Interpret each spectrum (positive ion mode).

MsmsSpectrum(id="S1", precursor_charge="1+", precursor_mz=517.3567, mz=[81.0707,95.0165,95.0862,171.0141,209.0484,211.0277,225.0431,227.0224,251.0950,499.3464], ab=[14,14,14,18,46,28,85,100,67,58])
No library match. No formula scored well. Precursor loses H2O to 499.3464. Fragments with one fitting formula: 95.0862 C7H11+, 81.0707 C6H9+. Retention 721 s.

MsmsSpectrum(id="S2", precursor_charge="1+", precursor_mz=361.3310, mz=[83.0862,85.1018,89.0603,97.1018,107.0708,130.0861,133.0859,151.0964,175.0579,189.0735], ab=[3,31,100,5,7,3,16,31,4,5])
[M+H]+ of C21H44O4; probably 2-[2-(2-pentadecoxyethoxy)ethoxy]ethanol, CCCCCCCCCCCCCCCOCCOCCOCCO or a near isomer. Class: Organooxygen compounds. Retention 697 s.
Possible structures for C21H44O4 [M+H]+ (probability): 2-[2-(2-pentadecoxyethoxy)ethoxy]ethanol, CCCCCCCCCCCCCCCOCCOCCOCCO 0.74 | other 0.26
Fragment ions: 85.1018 = C6H13+ | 97.1018 = C7H13+ | 107.0708 = C4H11O3+ | 151.0964 = C6H15O4+

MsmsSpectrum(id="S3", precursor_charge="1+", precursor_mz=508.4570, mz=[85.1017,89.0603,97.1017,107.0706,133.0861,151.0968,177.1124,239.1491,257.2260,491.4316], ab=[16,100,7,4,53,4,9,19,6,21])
Tentatively 2-[2-[2-[2-(2-octadecoxyethoxy)ethoxy]ethoxy]ethoxy]ethanol, CCCCCCCCCCCCCCCCCCOCCOCCOCCOCCOCCO or a related isomer (C28H58O6, [M+NH4]+). Class: Organooxygen compounds. Retention 757 s.
Possible structures for C28H58O6 [M+NH4]+ (probability): 2-[2-[2-[2-(2-octadecoxyethoxy)ethoxy]ethoxy]ethoxy]ethanol, CCCCCCCCCCCCCCCCCCOCCOCCOCCOCCOCCO 0.60 | other 0.40
Fragment ions: 85.1017 = C6H13+ | 97.1017 = C7H13+ | 107.0706 = C4H11O3+ | 239.1491 = C10H23O6+ | 257.2260 = C19H29+ | 491.4316 = C28H59O6+ loss of NH3

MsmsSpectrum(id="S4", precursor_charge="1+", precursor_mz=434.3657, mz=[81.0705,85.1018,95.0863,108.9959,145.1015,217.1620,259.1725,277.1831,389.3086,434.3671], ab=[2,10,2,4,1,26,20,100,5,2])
Ion formula probably C24H52NO3S+. Retention 702 s.
Possible structures for C24H48O3S [M+NH4]+ (probability): CCCCCCCCCCCCS(=O)CC(=O)OCCCCCCCCCC (in silico) 0.11 | other 0.89
Fragment ions: 85.1018 = C6H13+ | 217.1620 = C12H25OS+ | 277.1831 = C14H29O3S+ | 389.3086 = C22H45O3S+ loss of C2H7N | 434.3671 = C24H52NO3S+ (precursor)

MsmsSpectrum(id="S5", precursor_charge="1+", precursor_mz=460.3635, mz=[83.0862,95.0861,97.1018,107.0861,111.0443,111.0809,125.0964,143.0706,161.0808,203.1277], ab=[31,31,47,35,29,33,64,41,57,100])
Likely formula C25H46O6 ([M+NH4]+, ion C25H50NO6+). Retention 686 s.
Fragment ions: 83.0862 = C6H11+ | 95.0861 = C7H11+ | 97.1018 = C7H13+ | 107.0861 = C8H11+ | 111.0443 = C6H7O2+ | 111.0809 = C7H11O+ | 125.0964 = C8H13O+ | 143.0706 = C7H11O3+ | 161.0808 = C7H13O4+ | 203.1277 = C10H19O4+

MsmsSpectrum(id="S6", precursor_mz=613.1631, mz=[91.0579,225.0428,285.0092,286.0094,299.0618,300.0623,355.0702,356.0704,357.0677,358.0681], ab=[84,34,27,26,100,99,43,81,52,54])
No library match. No formula scored well. Retention 740 s.

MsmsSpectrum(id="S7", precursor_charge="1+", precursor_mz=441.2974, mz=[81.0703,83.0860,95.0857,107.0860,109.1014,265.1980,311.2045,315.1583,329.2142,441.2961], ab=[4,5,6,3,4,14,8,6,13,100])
The ion is C26H42NaO4+. Class: Benzene and substituted derivatives. Another ion of the same compound would help confirm this. Retention 730 s.
Fragment ions: 81.0703 = C6H9+ | 83.0860 = C6H11+ | 95.0857 = C7H11+ | 107.0860 = C8H11+ | 109.1014 = C8H13+ | 315.1583 = C17H24NaO4+ | 441.2961 = C26H42NaO4+ (precursor)

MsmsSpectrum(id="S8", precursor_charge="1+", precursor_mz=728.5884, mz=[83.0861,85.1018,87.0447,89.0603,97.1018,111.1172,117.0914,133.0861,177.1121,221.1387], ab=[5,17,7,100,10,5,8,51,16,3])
Tentatively CCCCCCCCCCCCCCCCCCOCCOCCOCCOCCOCCOCCOCCOCCOCCOCCO or a related isomer (C38H78O11, [M+NH4]+). Class: Organooxygen compounds. Retention 750 s.
Possible structures for C38H78O11 [M+NH4]+ (probability): CCCCCCCCCCCCCCCCCCOCCOCCOCCOCCOCCOCCOCCOCCOCCOCCO 0.53 | other 0.47
Fragment ions: 83.0861 = C6H11+ | 85.1018 = C6H13+ | 87.0447 = C4H7O2+ | 97.1018 = C7H13+ | 111.1172 = C8H15+ | 117.0914 = C6H13O2+

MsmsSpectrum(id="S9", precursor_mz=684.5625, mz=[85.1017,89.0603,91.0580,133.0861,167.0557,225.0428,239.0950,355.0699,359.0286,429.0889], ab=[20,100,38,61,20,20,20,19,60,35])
Tentatively CCCCCCCCCCCCCCCCCCOCCOCCOCCOCCOCCOCCOCCOCCOCCO or a related isomer (C36H74O10, [M+NH4]+). Class: Organooxygen compounds. Retention 751 s.
Possible structures for C36H74O10 [M+NH4]+ (probability): CCCCCCCCCCCCCCCCCCOCCOCCOCCOCCOCCOCCOCCOCCOCCO 0.37 | other 0.63
Fragment ions: 85.1017 = C6H13+ | 167.0557 = C5H11O6+

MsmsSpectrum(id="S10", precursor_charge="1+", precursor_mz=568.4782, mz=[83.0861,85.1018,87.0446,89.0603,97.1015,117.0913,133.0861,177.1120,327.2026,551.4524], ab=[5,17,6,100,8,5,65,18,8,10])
Tentatively CCCCCCCCCCCCCCCCOCCOCCOCCOCCOCCOCCOCCO or a related isomer (C30H62O8, [M+NH4]+). Class: Organooxygen compounds. Retention 711 s.
Possible structures for C30H62O8 [M+NH4]+ (probability): CCCCCCCCCCCCCCCCOCCOCCOCCOCCOCCOCCOCCO 0.70 | other 0.30
Fragment ions: 83.0861 = C6H11+ | 85.1018 = C6H13+ | 87.0446 = C4H7O2+ | 97.1015 = C7H13+ | 117.0913 = C6H13O2+ | 327.2026 = C14H31O8+ | 551.4524 = C30H63O8+ loss of NH3

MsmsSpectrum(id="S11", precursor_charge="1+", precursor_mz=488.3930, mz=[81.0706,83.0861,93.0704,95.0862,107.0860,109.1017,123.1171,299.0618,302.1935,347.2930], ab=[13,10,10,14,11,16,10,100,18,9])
Ion formula probably C27H54NO6+. This spectrum alone may not be enough to confirm it. Some main peaks are unassigned, so the spectrum may be mixed. Retention 703 s.

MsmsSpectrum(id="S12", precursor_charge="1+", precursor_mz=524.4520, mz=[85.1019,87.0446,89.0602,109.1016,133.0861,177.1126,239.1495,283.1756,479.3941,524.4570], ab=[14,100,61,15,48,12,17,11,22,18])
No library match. No formula scored well. Precursor loses C2H7N to 479.3941. Fragments with one fitting formula: 133.0861 C6H13O3+, 109.1016 C8H13+, 89.0602 C4H9O2+, 87.0446 C4H7O2+, 85.1019 C6H13+. Possible markers: 133.0861 (polyethylene glycol unit), 89.0602 (polyethylene glycol unit). Retention 680 s.

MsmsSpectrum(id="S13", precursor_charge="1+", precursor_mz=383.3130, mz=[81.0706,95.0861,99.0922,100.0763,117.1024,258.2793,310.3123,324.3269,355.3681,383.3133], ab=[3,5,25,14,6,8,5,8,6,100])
The ion is C21H44NaO4+. Another ion of the same compound would help confirm this. Retention 697 s.

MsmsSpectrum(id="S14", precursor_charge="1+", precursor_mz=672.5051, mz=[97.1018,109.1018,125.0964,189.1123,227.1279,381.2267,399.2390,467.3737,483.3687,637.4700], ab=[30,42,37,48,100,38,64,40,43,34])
Ion formula probably C37H70NO9+. Retention 722 s.
Fragment ions: 97.1018 = C7H13+ | 109.1018 = C8H13+ | 125.0964 = C8H13O+ | 189.1123 = C9H17O4+ | 227.1279 = C12H19O4+ | 399.2390 = C21H35O7+ | 467.3737 = C28H51O5+ | 483.3687 = C28H51O6+ | 637.4700 = C37H65O8+ loss of H2O + NH3

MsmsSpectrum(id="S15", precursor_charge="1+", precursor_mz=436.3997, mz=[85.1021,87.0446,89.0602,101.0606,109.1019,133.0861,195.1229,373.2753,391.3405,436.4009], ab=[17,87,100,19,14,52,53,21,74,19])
Likely formula C24H50O5 ([M+NH4]+, ion C24H54NO5+). Retention 681 s.
Possible structures for C24H50O5 [M+NH4]+ (probability): 2-[2-[2-(2-hexadecoxyethoxy)ethoxy]ethoxy]ethanol, CCCCCCCCCCCCCCCCOCCOCCOCCOCCO 0.46 | other 0.54
Fragment ions: 85.1021 = C6H13+ | 87.0446 = C4H7O2+ | 101.0606 = C5H9O2+ | 109.1019 = C8H13+ | 195.1229 = C8H19O5+ | 436.4009 = C24H54NO5+ (precursor)

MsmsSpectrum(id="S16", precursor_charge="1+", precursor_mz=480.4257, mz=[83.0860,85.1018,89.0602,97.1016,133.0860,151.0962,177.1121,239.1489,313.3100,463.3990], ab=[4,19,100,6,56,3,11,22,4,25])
Tentatively 2-[2-[2-[2-(2-hexadecoxyethoxy)ethoxy]ethoxy]ethoxy]ethanol, CCCCCCCCCCCCCCCCOCCOCCOCCOCCOCCO or a related isomer (C26H54O6, [M+NH4]+). Class: Organooxygen compounds. Retention 712 s.
Possible structures for C26H54O6 [M+NH4]+ (probability): 2-[2-[2-[2-(2-hexadecoxyethoxy)ethoxy]ethoxy]ethoxy]ethanol, CCCCCCCCCCCCCCCCOCCOCCOCCOCCOCCO 0.69 | other 0.31
Fragment ions: 83.0860 = C6H11+ | 85.1018 = C6H13+ | 97.1016 = C7H13+ | 239.1489 = C10H23O6+ | 463.3990 = C26H55O6+ loss of NH3

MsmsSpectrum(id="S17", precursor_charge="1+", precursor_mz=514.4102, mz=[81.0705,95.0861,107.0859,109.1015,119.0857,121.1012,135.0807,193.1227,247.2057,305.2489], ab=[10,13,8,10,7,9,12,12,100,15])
Likely formula C29H52O6 ([M+NH4]+, ion C29H56NO6+). Retention 679 s.
Fragment ions: 81.0705 = C6H9+ | 95.0861 = C7H11+ | 107.0859 = C8H11+ | 109.1015 = C8H13+ | 119.0857 = C9H11+ | 121.1012 = C9H13+ | 135.0807 = C9H11O+ | 193.1227 = C12H17O2+ | 247.2057 = C17H27O+

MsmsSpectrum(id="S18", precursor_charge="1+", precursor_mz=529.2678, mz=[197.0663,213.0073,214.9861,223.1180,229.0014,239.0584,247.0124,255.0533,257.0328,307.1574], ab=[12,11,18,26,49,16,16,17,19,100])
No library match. Formula candidates: C23H45O11S+ (score 0.84, explains 100%). If right, neutral C23H44O11S, [M+H]+. Under C23H45O11S+: fragment formulas: 307.1574 C14H27O5S+, 257.0328 C7H13O8S+, 255.0533 C8H15O7S+, 247.0124 C5H11O9S+, 239.0584 C8H15O6S+, 229.0014 C5H9O8S+, 223.1180 C9H19O6+, 214.9861 C4H7O8S+, 213.0073 C5H9O7S+, 197.0663 C6H13O7+. Retention 733 s.

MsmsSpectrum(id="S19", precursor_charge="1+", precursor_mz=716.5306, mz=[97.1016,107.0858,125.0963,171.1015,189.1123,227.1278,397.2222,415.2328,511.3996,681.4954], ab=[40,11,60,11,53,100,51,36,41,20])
Ion formula probably C39H74NO10+. Retention 732 s.
Fragment ions: 97.1016 = C7H13+ | 107.0858 = C8H11+ | 125.0963 = C8H13O+ | 171.1015 = C9H15O3+ | 189.1123 = C9H17O4+ | 227.1278 = C12H19O4+ | 415.2328 = C21H35O8+ | 511.3996 = C30H55O6+ | 681.4954 = C39H69O9+ loss of H2O + NH3

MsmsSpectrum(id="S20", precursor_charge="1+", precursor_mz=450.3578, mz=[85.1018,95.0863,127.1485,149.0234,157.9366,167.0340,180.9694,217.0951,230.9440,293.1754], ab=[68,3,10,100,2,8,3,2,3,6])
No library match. No formula scored well. Fragments with one fitting formula: 127.1485 C9H19+, 85.1018 C6H13+. Retention 728 s.

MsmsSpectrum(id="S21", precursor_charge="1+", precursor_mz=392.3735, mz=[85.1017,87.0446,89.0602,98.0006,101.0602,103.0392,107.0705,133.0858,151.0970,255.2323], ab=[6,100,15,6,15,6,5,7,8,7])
Likely formula C22H46O4 ([M+NH4]+, ion C22H50NO4+). Retention 683 s.
Possible structures for C22H46O4 [M+NH4]+ (probability): 2-[2-(2-hexadecoxyethoxy)ethoxy]ethanol, CCCCCCCCCCCCCCCCOCCOCCOCCO 0.49 | other 0.51
Fragment ions: 85.1017 = C6H13+ | 87.0446 = C4H7O2+ | 101.0602 = C5H9O2+ | 103.0392 = C4H7O3+ | 107.0705 = C4H11O3+ | 151.0970 = C6H15O4+

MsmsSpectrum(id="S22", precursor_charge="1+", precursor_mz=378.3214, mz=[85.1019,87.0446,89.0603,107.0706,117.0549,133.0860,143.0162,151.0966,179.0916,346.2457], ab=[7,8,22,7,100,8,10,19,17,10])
Tentatively methyl 2-[2-(2-tridecoxyethoxy)ethoxy]acetate, CCCCCCCCCCCCCOCCOCCOCC(=O)OC or a related isomer (C20H40O5, [M+NH4]+). Retention 681 s.
Possible structures for C20H40O5 [M+NH4]+ (probability): methyl 2-[2-(2-tridecoxyethoxy)ethoxy]acetate, CCCCCCCCCCCCCOCCOCCOCC(=O)OC 0.51 | other 0.49
Fragment ions: 85.1019 = C6H13+ | 87.0446 = C4H7O2+ | 107.0706 = C4H11O3+ | 117.0549 = C5H9O3+ | 151.0966 = C6H15O4+ | 179.0916 = C7H15O5+

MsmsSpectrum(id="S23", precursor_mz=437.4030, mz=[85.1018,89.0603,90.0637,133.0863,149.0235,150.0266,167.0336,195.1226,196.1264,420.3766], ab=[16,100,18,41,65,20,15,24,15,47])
The ion is C24H54NO5+. What was isolated is the M+1 isotope of that ion. Retention 713 s.

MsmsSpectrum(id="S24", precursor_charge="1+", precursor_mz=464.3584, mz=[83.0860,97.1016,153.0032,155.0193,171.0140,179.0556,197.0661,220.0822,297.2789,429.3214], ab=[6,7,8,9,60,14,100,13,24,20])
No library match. No formula scored well. Precursor loses H2O + NH3 to 429.3214. Fragments with one fitting formula: 97.1016 C7H13+, 83.0860 C6H11+. Retention 700 s.

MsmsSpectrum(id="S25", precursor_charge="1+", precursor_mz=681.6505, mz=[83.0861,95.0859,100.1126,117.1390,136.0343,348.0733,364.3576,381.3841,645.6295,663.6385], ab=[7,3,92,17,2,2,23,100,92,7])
Tentatively CCCCCCC(O)CCCCCCCCCCC(=O)NCCCCCCNC(=O)CCCCCCCCCCC(O)CCCCCC or a related isomer (C42H84N2O4, [M+H]+). Class: Fatty Acyls. Retention 753 s.
Possible structures for C42H84N2O4 [M+H]+ (probability): CCCCCCC(O)CCCCCCCCCCC(=O)NCCCCCCNC(=O)CCCCCCCCCCC(O)CCCCCC 0.59 | other 0.41
Fragment ions: 83.0861 = C6H11+ | 100.1126 = C6H14N+ | 117.1390 = C6H17N2+ | 364.3576 = C24H46NO+ | 381.3841 = C24H49N2O+ | 645.6295 = C42H81N2O2+ loss of 2 H2O | 663.6385 = C42H83N2O3+ loss of H2O

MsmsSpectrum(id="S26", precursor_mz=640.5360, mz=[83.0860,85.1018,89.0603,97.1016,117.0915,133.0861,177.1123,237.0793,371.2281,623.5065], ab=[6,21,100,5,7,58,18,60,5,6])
Tentatively CCCCCCCCCCCCCCCCCCOCCOCCOCCOCCOCCOCCOCCOCCO or a related isomer (C34H70O9, [M+NH4]+). Class: Organooxygen compounds. Retention 753 s.
Possible structures for C34H70O9 [M+NH4]+ (probability): CCCCCCCCCCCCCCCCCCOCCOCCOCCOCCOCCOCCOCCOCCO 0.64 | other 0.36
Fragment ions: 83.0860 = C6H11+ | 85.1018 = C6H13+ | 97.1016 = C7H13+ | 117.0915 = C6H13O2+ | 371.2281 = C16H35O9+

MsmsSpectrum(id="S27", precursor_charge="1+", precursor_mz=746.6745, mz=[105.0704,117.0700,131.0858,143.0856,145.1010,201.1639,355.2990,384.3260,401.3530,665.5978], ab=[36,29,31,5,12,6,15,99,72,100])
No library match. No formula scored well. Fragments with one fitting formula: 145.1010 C11H13+, 143.0856 C11H11+, 131.0858 C10H11+, 117.0700 C9H9+, 105.0704 C8H9+. Retention 727 s.

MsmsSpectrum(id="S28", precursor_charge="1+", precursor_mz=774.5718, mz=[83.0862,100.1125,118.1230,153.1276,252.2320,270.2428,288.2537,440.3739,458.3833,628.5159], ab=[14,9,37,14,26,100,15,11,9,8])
Tentatively Rhizoleucinoside, CCCCCCCC(CC(=O)NC(CO)CC(C)C)OC(=O)CC(CCCCCCC)OC(=O)CC(CCCCCCC)OC1OC(C)C(O)C(O)C1O or a related isomer (C42H79NO11, [M+H]+). Class: Fatty Acyls. Retention 700 s.
Possible structures for C42H79NO11 [M+H]+ (probability): Rhizoleucinoside, CCCCCCCC(CC(=O)NC(CO)CC(C)C)OC(=O)CC(CCCCCCC)OC(=O)CC(CCCCCCC)OC1OC(C)C(O)C(O)C1O 0.53 | other 0.47
Fragment ions: 83.0862 = C6H11+ | 100.1125 = C6H14N+ | 118.1230 = C6H16NO+ | 153.1276 = C10H17O+ | 252.2320 = C16H30NO+ | 270.2428 = C16H32NO2+ | 288.2537 = C16H34NO3+ | 440.3739 = C26H50NO4+ | 458.3833 = C26H52NO5+ | 628.5159 = C36H70NO7+

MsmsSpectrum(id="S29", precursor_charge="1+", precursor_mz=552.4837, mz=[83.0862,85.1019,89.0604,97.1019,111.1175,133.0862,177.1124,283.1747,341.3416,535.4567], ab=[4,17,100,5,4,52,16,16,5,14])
Tentatively CCCCCCCCCCCCCCCCCCOCCOCCOCCOCCOCCOCCO or a related isomer (C30H62O7, [M+NH4]+). Class: Organooxygen compounds. Retention 756 s.
Possible structures for C30H62O7 [M+NH4]+ (probability): CCCCCCCCCCCCCCCCCCOCCOCCOCCOCCOCCOCCO 0.64 | other 0.36
Fragment ions: 83.0862 = C6H11+ | 85.1019 = C6H13+ | 97.1019 = C7H13+ | 283.1747 = C12H27O7+ | 535.4567 = C30H63O7+ loss of NH3

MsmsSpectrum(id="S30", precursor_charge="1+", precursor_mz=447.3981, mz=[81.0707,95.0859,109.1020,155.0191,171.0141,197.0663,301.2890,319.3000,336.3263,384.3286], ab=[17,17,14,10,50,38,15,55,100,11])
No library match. No formula scored well. Fragments with one fitting formula: 109.1020 C8H13+, 95.0859 C7H11+, 81.0707 C6H9+. Retention 718 s.

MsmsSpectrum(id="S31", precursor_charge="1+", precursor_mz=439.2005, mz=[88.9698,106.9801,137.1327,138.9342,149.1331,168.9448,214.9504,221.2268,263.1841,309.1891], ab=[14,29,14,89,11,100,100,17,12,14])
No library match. Formula candidates: C19H37O7P2+ (score 0.19, explains 78%). Fragments with one fitting formula: 149.1331 C11H17+, 137.1327 C10H17+. Retention 708 s.

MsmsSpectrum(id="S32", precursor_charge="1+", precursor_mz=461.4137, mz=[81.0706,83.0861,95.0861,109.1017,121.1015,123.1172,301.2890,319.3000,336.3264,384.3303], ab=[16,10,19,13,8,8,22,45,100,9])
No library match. No formula scored well. Fragments with one fitting formula: 123.1172 C9H15+, 121.1015 C9H13+, 109.1017 C8H13+, 95.0861 C7H11+, 83.0861 C6H11+, 81.0706 C6H9+. Retention 717 s.

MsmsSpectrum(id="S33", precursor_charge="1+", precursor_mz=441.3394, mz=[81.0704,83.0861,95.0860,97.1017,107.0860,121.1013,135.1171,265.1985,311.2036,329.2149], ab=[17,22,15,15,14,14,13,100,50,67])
Ion formula probably C26H49O3S+. Retention 735 s.
Fragment ions: 81.0704 = C6H9+ | 83.0861 = C6H11+ | 95.0860 = C7H11+ | 97.1017 = C7H13+ | 107.0860 = C8H11+ | 121.1013 = C9H13+ | 135.1171 = C10H15+ | 265.1985 = C17H29S+ | 311.2036 = C18H31O2S+ | 329.2149 = C18H33O3S+

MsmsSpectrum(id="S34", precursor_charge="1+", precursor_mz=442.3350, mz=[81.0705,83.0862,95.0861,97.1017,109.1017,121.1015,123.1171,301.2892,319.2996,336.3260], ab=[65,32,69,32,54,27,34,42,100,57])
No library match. Formula candidates: C25H48NO3S+ (score 0.76, explains 100%). If right, neutral C25H47NO3S, [M+H]+. Under C25H48NO3S+: main product ions: 336.3260 C22H42NO+, 319.2996 C22H39O+, 301.2892 C22H37+, 123.1171 C9H15+, 121.1015 C9H13+, 109.1017 C8H13+, 97.1017 C7H13+, 95.0861 C7H11+, 83.0862 C6H11+, 81.0705 C6H9+. Retention 684 s.

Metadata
Source given for the study: environmental samples
Mass spectrometer: Q Exactive
Preparation in this study: Solid-phase extraction (PPL) of seawater DOM; 2D-LC with first-dimension fractionation, then reversed-phase LC-MS/MS on Q Exactive, acidic and basic conditions.
Material: seawater dissolved organic matter
Setting: surface seawater, pier
Method: acidic mobile phase
Study: 2D-DOM I
MassIVE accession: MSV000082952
